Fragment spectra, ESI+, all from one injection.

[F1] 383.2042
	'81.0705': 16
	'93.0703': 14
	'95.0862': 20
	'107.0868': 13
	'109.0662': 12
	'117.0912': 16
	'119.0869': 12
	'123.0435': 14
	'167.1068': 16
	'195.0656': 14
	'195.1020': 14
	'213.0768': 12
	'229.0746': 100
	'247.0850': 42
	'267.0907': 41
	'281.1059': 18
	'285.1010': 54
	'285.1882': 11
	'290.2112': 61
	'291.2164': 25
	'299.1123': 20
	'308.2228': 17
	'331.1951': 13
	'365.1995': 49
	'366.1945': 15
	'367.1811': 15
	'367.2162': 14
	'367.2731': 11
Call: Fragments with one fitting formula: 117.0912 C6H13O2+, 95.0862 C7H11+, 93.0703 C7H9+, 81.0705 C6H9+. Retention 189 s.

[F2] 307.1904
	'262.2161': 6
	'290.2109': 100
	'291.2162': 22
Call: Ion formula C18H27O4+; adduct and structure open. This scan alone may not settle the call. Much of the strong signal is not assigned to this ion. Retention 199 s.

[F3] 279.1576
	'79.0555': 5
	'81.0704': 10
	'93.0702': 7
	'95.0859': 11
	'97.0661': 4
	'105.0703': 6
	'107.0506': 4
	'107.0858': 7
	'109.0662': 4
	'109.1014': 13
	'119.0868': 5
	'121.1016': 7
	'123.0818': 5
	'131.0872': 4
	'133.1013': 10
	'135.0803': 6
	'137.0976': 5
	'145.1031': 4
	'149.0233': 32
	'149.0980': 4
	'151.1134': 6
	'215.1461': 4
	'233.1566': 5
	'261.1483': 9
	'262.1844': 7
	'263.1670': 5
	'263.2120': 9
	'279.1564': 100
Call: Best ion formula, uncertain: C14H24NaO4+. Another ion of the same compound would help confirm this. Retention 198 s.

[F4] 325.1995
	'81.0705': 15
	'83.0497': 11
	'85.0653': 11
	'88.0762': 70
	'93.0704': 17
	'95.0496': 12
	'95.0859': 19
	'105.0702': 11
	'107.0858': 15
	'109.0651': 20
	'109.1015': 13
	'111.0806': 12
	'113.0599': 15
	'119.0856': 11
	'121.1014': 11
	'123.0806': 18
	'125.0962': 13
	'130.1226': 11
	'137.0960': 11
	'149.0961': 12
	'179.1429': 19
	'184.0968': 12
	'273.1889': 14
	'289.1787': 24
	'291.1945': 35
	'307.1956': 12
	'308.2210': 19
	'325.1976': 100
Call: Mass differences fit 2 H2O to 289.1787, C6H10O4 to 179.1429. Fragments with one fitting formula: 149.0961 C10H13O+, 137.0960 C9H13O+, 130.1226 C7H16NO+, 125.0962 C8H13O+, 123.0806 C8H11O+, 119.0856 C9H11+, 113.0599 C6H9O2+, 111.0806 C7H11O+, 109.1015 C8H13+, 109.0651 C7H9O+, 107.0858 C8H11+, 105.0702 C8H9+, 95.0859 C7H11+, 95.0496 C6H7O+, 93.0704 C7H9+, 88.0762 C4H10NO+, 85.0653 C5H9O+, 83.0497 C5H7O+, 81.0705 C6H9+. Retention 196 s.

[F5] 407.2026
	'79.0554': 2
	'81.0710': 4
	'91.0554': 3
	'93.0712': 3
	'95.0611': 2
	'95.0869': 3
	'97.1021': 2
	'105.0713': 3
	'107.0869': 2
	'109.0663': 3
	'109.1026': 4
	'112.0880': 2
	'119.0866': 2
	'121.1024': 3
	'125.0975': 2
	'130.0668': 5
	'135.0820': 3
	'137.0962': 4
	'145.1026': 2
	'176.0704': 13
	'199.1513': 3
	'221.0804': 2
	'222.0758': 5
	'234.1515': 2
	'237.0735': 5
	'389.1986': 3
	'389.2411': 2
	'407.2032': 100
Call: Fragments with one fitting formula: 137.0962 C9H13O+, 95.0611 C5H7N2+. Retention 203 s.

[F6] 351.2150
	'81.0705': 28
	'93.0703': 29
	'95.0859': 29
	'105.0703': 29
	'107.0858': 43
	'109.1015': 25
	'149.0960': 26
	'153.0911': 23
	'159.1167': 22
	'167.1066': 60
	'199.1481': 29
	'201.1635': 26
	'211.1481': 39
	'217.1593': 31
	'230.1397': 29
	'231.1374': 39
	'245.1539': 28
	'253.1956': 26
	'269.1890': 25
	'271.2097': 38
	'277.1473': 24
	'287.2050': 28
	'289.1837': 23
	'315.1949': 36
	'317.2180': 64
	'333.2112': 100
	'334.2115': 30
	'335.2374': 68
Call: Mass differences fit 2 H2O to 315.1949. Fragments with one fitting formula: 159.1167 C12H15+, 149.0960 C10H13O+, 109.1015 C8H13+, 107.0858 C8H11+, 105.0703 C8H9+, 95.0859 C7H11+, 93.0703 C7H9+, 81.0705 C6H9+. Retention 190 s.

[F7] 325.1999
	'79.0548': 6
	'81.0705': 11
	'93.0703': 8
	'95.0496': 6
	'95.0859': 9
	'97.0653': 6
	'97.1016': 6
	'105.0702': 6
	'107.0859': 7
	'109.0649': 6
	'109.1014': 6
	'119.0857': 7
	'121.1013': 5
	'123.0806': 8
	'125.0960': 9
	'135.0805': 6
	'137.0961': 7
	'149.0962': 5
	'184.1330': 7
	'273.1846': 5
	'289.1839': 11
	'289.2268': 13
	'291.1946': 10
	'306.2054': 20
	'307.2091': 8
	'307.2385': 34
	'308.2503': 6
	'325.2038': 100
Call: Fragments with one fitting formula: 149.0962 C10H13O+, 137.0961 C9H13O+, 135.0805 C9H11O+, 125.0960 C8H13O+, 123.0806 C8H11O+, 119.0857 C9H11+, 109.1014 C8H13+, 109.0649 C7H9O+, 107.0859 C8H11+, 105.0702 C8H9+, 97.1016 C7H13+, 97.0653 C6H9O+, 95.0859 C7H11+, 95.0496 C6H7O+, 93.0703 C7H9+, 81.0705 C6H9+, 79.0548 C6H7+. Retention 190 s.

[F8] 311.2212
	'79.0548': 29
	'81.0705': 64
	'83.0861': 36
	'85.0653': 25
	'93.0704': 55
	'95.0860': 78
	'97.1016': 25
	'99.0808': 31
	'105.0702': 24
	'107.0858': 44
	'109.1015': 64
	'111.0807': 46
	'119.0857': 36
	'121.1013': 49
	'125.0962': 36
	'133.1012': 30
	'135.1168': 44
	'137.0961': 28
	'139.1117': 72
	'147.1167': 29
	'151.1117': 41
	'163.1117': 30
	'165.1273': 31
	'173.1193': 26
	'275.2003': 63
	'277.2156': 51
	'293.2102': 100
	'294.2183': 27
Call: Ion formula C18H31O4+; adduct and structure open. Confidence 1.00. Retention 204 s.
Fragment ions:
294.2183 C18H30O3+•
275.2003 C18H27O2+ loss of 2 H2O
165.1273 C11H17O+ loss of C7H14O3
163.1117 C11H15O+ loss of C7H16O3
151.1117 C10H15O+ loss of C8H16O3
147.1167 C11H15+ loss of C7H16O4
139.1117 C9H15O+ loss of C9H16O3
137.0961 C9H13O+ loss of C9H18O3
125.0962 C8H13O+ loss of C10H18O3
119.0857 C9H11+ loss of C9H20O4
111.0807 C7H11O+
109.1015 C8H13+
107.0858 C8H11+
105.0702 C8H9+
99.0808 C6H11O+
97.1016 C7H13+
95.0860 C7H11+
93.0704 C7H9+
85.0653 C5H9O+
83.0861 C6H11+
81.0705 C6H9+
79.0548 C6H7+

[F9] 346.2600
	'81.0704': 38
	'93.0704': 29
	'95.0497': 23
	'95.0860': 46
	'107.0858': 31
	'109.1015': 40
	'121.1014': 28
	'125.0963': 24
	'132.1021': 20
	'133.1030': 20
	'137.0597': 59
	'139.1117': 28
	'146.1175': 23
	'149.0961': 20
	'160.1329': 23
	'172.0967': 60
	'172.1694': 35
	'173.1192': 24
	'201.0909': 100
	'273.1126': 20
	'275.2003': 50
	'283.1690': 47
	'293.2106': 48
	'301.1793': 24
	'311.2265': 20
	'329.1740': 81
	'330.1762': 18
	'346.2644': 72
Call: Fragments with one fitting formula: 146.1175 C7H16NO2+, 139.1117 C9H15O+, 132.1021 C6H14NO2+, 125.0963 C8H13O+, 109.1015 C8H13+, 107.0858 C8H11+, 95.0860 C7H11+, 95.0497 C6H7O+, 93.0704 C7H9+, 81.0704 C6H9+. Retention 202 s.

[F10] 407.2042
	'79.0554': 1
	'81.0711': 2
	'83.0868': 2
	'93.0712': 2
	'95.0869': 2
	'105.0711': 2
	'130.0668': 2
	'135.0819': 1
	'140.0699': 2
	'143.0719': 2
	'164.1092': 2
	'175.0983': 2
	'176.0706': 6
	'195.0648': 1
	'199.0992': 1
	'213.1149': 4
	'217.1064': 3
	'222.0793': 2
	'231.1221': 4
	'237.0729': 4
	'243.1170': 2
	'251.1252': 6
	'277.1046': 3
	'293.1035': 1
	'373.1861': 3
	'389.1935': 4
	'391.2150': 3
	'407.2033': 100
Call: Best ion formula, uncertain: C20H32NaO7+. Retention 193 s.

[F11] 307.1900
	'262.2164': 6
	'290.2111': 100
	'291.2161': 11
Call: Best ion formula, uncertain: C18H27O4+. This scan alone may not settle the call. Much of the strong signal is not assigned to this ion. Retention 201 s.

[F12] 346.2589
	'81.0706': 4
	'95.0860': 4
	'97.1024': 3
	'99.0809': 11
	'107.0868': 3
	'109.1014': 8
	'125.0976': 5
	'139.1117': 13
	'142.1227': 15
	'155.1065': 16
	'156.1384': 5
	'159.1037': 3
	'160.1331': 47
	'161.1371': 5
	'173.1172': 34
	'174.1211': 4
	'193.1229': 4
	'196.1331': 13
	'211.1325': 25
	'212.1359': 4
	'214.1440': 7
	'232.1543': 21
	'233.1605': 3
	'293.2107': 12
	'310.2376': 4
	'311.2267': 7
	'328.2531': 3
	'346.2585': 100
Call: C18H36NO5+; most likely C18H35NO5 as [M+H]+. No structure assigned. Confidence 0.88. Retention 194 s.
Fragment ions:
346.2585 C18H36NO5+ precursor
310.2376 C18H32NO3+ loss of 2 H2O
293.2107 C18H29O3+ loss of 2 H2O + NH3
232.1543 C11H22NO4+ loss of C7H14O
214.1440 C11H20NO3+ loss of C7H16O2
173.1172 C9H17O3+ loss of C9H19NO2
160.1331 C8H18NO2+ loss of C10H18O3
156.1384 C9H18NO+ loss of C9H18O4
155.1065 C9H15O2+ loss of C9H21NO3
142.1227 C8H16NO+
139.1117 C9H15O+
109.1014 C8H13+
99.0809 C6H11O+
95.0860 C7H11+
81.0706 C6H9+

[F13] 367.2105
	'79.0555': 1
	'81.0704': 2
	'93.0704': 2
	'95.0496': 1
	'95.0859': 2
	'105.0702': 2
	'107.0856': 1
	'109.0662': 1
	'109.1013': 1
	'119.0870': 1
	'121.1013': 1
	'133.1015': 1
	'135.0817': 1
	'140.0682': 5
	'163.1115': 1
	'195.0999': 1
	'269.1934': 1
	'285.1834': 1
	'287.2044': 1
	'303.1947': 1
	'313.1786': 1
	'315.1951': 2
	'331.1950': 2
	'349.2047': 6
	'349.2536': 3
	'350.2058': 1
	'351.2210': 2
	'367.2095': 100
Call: Mass differences fit 3 H2O to 313.1786, CH2O2 + H2O to 303.1947. Fragments with one fitting formula: 109.1013 C8H13+, 107.0856 C8H11+, 105.0702 C8H9+, 95.0859 C7H11+, 95.0496 C6H7O+, 93.0704 C7H9+, 81.0704 C6H9+. Retention 199 s.

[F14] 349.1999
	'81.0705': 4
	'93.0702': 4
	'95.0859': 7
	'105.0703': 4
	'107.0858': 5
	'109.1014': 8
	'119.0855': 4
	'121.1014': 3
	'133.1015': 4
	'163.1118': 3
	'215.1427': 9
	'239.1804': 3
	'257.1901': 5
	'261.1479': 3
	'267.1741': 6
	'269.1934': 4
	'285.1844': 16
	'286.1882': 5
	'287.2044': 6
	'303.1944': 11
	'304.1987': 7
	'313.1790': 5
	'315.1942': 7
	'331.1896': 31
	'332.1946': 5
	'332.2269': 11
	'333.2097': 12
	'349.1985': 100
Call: Mass differences fit H2O to 331.1896, 2 H2O to 313.1790, CH2O2 to 303.1944, CH2O2 + H2O to 285.1844. Fragments with one fitting formula: 163.1118 C11H15O+, 119.0855 C9H11+, 109.1014 C8H13+, 107.0858 C8H11+, 105.0703 C8H9+, 95.0859 C7H11+, 93.0702 C7H9+, 81.0705 C6H9+. Retention 199 s.

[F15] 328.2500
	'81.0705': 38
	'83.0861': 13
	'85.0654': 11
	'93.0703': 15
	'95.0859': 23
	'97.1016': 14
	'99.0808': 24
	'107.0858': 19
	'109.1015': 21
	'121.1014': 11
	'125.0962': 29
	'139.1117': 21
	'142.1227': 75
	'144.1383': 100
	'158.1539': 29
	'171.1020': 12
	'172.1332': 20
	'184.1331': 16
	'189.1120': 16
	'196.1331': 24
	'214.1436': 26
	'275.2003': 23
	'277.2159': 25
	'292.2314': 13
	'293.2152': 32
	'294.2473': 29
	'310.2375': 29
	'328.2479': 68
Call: Best ion formula, uncertain: C18H34NO4+. Confidence 0.79. Retention 188 s.
Fragment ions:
328.2479 C18H34NO4+ precursor
310.2375 C18H32NO3+ loss of H2O
275.2003 C18H27O2+ loss of 2 H2O + NH3
214.1436 C11H20NO3+ loss of C7H14O
196.1331 C11H18NO2+ loss of C7H16O2
189.1120 C9H17O4+ loss of C9H17N
184.1331 C10H18NO2+ loss of C8H16O2
172.1332 C9H18NO2+ loss of C9H16O2
171.1020 C9H15O3+ loss of C9H19NO
158.1539 C9H20NO+ loss of C9H14O3
144.1383 C8H18NO+ loss of C10H16O3
142.1227 C8H16NO+ loss of C10H18O3
139.1117 C9H15O+ loss of C9H19NO3
125.0962 C8H13O+
109.1015 C8H13+
107.0858 C8H11+
99.0808 C6H11O+
97.1016 C7H13+
95.0859 C7H11+
93.0703 C7H9+
85.0654 C5H9O+
83.0861 C6H11+
81.0705 C6H9+

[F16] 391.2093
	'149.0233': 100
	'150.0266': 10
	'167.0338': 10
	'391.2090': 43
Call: Best ion formula, uncertain: C20H32NaO6+. Confidence 0.67. Retention 203 s.
Fragment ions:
391.2090 C20H32NaO6+ precursor
167.0338 C8H7O4+
149.0233 C8H5O3+

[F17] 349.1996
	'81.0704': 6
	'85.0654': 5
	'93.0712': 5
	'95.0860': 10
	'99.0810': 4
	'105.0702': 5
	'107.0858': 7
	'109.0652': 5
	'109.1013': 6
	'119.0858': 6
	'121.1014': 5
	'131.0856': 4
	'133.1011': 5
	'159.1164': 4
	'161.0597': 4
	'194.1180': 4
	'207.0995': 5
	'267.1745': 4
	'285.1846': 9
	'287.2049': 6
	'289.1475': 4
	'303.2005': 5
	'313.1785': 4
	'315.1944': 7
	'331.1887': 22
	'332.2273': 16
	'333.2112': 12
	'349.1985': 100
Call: Mass differences fit H2O to 331.1887, 2 H2O to 313.1785, CH2O2 + H2O to 285.1846. Fragments with one fitting formula: 131.0856 C10H11+, 119.0858 C9H11+, 109.1013 C8H13+, 109.0652 C7H9O+, 107.0858 C8H11+, 105.0702 C8H9+, 99.0810 C6H11O+, 95.0860 C7H11+, 85.0654 C5H9O+, 81.0704 C6H9+. Retention 194 s.

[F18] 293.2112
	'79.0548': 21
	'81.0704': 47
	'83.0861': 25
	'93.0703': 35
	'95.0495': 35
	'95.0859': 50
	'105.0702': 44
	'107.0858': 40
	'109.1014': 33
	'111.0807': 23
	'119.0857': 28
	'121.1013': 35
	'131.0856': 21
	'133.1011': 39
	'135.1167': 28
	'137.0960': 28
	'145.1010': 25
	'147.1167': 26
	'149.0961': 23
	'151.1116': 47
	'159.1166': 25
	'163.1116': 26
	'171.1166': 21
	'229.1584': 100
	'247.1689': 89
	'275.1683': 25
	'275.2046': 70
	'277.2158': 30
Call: Mass differences fit C2H6O to 247.1689. Fragments with one fitting formula: 163.1116 C11H15O+, 159.1166 C12H15+, 151.1116 C10H15O+, 149.0961 C10H13O+, 147.1167 C11H15+, 145.1010 C11H13+, 137.0960 C9H13O+, 131.0856 C10H11+, 119.0857 C9H11+, 111.0807 C7H11O+, 109.1014 C8H13+, 107.0858 C8H11+, 105.0702 C8H9+, 95.0859 C7H11+, 95.0495 C6H7O+, 93.0703 C7H9+, 83.0861 C6H11+, 81.0704 C6H9+, 79.0548 C6H7+. Retention 199 s.

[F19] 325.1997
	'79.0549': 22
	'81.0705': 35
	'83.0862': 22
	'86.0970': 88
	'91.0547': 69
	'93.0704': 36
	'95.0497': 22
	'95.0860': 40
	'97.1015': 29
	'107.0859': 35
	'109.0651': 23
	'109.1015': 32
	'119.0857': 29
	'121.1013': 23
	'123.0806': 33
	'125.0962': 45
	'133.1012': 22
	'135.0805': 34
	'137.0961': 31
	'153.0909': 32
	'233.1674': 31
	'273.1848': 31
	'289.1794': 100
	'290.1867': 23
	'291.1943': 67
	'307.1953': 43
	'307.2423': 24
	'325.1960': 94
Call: Mass differences fit 2 H2O to 289.1794. Fragments with one fitting formula: 137.0961 C9H13O+, 135.0805 C9H11O+, 125.0962 C8H13O+, 123.0806 C8H11O+, 119.0857 C9H11+, 109.1015 C8H13+, 109.0651 C7H9O+, 107.0859 C8H11+, 97.1015 C7H13+, 95.0860 C7H11+, 95.0497 C6H7O+, 93.0704 C7H9+, 91.0547 C7H7+, 86.0970 C5H12N+, 83.0862 C6H11+, 81.0705 C6H9+, 79.0549 C6H7+. Often a marker: 91.0547 (benzyl or tropylium), 86.0970 (leucine or isoleucine immonium); isomers are possible. Retention 202 s.

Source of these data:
Study organism: Homo sapiens
Mass spectrometer: Q Exactive
Preparation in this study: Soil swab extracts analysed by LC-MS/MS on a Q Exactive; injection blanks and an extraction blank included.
Setting: pine forest
Health: post rupture
Time: 16 days since placement
Treatment: corpse decomposition
Material: soil beneath corpse left hip
Project: Soil from Forensics Body Decomposition Project
